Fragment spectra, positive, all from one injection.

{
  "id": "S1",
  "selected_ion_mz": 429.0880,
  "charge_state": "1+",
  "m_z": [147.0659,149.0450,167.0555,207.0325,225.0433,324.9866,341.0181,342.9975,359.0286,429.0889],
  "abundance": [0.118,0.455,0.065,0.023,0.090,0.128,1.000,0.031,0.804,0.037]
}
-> Likely siloxane background ion. tR 62.2 min.

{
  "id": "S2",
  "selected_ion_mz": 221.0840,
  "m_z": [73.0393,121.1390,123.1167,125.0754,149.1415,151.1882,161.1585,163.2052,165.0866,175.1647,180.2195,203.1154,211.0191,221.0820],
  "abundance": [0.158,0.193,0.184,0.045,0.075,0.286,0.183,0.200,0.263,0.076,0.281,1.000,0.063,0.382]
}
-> Small ions: 123.1167 C9H15+. tR 64.7 min.

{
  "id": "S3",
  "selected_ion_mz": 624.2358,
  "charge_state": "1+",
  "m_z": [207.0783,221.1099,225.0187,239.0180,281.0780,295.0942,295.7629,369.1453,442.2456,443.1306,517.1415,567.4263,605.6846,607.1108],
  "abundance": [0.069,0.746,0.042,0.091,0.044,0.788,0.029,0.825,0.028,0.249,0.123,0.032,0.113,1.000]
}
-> Likely siloxane background ion. This scan alone may not settle the call. tR 62.2 min.

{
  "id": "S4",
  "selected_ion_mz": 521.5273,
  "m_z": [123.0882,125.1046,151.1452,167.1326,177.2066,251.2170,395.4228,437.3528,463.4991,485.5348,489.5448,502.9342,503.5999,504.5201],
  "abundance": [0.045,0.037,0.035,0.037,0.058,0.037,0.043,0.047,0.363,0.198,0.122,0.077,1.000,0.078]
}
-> Ion formula probably C35H69O2+. This ion alone may not settle the call. Much of the strong signal is not assigned to this ion. tR 63.1 min.

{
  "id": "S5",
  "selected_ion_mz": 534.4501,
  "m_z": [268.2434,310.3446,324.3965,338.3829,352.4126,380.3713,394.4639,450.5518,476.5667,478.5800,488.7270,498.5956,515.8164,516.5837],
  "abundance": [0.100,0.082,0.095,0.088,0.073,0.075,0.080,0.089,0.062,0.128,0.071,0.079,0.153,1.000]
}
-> Ion formula C33H60NO4+; adduct and structure open. This scan alone may not settle the call. tR 63.0 min.

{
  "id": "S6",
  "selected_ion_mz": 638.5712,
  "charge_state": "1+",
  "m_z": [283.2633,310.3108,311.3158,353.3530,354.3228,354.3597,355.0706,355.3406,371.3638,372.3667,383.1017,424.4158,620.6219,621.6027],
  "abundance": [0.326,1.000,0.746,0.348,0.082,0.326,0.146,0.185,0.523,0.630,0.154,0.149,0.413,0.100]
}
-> Ion formula probably C39H76NO5+. tR 62.2 min.

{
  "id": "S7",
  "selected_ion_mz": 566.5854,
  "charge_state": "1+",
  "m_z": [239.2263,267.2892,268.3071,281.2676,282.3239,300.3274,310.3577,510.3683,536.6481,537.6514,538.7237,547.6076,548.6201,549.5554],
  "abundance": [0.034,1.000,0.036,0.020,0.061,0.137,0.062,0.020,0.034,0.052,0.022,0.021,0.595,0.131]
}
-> Ion formula probably C37H76NO2+. This scan alone may not settle the call. tR 62.0 min.

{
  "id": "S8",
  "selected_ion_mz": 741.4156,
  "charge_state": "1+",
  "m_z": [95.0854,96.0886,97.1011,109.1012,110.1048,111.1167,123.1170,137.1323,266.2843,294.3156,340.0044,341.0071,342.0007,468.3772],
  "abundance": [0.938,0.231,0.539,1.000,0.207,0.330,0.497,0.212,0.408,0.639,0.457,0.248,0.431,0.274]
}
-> Small ions: 123.1170 C9H15+, 111.1167 C8H15+, 109.1012 C8H13+, 97.1011 C7H13+, 95.0854 C7H11+. tR 64.0 min.

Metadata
Source: Homo sapiens
Instrument: LTQ Orbitrap Velos
Method: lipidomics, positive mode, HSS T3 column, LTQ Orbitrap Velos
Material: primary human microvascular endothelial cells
Treatment: icMERS-CoV infection
Extract: MPLEx chloroform phase (lipids)
Time: 36 h
Study: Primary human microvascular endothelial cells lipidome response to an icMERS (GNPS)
